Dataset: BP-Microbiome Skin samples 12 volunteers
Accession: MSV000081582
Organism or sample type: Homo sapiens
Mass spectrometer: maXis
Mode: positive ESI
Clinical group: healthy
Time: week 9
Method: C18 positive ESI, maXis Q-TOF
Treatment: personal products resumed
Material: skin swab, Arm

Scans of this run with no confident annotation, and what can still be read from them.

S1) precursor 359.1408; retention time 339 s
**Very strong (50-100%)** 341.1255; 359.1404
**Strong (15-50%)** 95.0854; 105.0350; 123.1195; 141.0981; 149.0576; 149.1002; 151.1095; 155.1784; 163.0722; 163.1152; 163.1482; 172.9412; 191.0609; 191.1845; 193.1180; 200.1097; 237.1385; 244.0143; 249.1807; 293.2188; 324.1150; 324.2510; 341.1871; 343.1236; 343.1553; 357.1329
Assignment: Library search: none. No confident formula. By mass alone: 163.1482 C12H19+, 155.1784 C11H23+, 95.0854 C7H11+.

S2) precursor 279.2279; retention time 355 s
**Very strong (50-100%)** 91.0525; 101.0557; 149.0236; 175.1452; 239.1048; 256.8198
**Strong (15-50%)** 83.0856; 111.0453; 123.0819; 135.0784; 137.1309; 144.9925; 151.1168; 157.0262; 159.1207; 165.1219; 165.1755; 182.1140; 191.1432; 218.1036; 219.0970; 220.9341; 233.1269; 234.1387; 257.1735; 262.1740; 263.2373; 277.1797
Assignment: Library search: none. No confident formula. By mass alone: 165.1219 C6H17N2O3+, 83.0856 C6H11+.

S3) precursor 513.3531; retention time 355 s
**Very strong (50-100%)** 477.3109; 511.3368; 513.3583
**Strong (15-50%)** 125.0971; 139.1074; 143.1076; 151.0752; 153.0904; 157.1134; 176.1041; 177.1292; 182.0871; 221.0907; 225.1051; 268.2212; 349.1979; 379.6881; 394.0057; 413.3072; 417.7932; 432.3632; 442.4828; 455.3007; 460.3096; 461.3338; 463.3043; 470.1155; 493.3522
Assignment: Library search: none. No confident formula. By mass alone: 143.1076 C8H15O2+, 125.0971 C8H13O+.

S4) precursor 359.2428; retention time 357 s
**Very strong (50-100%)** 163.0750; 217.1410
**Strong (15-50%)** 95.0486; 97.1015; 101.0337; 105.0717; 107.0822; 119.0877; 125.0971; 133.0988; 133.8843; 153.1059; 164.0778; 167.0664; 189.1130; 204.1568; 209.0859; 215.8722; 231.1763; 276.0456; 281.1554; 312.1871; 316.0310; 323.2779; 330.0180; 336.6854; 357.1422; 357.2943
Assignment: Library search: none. No confident formula. By mass alone: 125.0971 C8H13O+, 101.0337 C3H5N2O2+, 97.1015 C7H13+.

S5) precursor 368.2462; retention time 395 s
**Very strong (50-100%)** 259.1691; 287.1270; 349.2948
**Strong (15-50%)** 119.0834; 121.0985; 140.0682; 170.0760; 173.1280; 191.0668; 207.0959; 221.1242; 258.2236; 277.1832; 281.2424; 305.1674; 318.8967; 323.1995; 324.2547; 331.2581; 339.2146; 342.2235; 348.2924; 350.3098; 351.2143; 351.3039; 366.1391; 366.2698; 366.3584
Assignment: Best ion formula, uncertain: C20H34NO5+. This scan alone may not settle the call. Much of the strong signal is not assigned to this ion.

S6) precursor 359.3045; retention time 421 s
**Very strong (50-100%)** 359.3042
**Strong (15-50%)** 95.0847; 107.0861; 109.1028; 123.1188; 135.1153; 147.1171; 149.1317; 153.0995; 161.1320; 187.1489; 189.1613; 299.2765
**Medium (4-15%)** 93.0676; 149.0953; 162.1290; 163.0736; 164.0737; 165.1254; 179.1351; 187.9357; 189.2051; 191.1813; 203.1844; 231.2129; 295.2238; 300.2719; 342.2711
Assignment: Ion formula C23H39N2O+; adduct and structure open. This scan alone may not settle the call.

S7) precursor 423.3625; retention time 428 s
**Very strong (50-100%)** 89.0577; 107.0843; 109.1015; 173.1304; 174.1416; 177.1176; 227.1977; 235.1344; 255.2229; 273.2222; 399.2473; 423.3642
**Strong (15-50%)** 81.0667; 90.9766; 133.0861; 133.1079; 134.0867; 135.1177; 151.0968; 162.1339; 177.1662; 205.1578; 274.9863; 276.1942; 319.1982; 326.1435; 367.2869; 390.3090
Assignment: Best ion formula, uncertain: C30H47O+. Much of the strong signal is not assigned to this ion.

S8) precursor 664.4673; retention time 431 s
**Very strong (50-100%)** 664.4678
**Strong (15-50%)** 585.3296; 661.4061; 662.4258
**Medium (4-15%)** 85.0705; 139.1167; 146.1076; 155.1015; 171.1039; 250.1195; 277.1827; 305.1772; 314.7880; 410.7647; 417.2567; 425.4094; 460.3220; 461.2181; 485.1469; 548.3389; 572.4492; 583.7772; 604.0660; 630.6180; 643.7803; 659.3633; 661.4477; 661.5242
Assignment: Best ion formula, uncertain: C32H67NNaO11+. Another ion of the same compound would help confirm this.
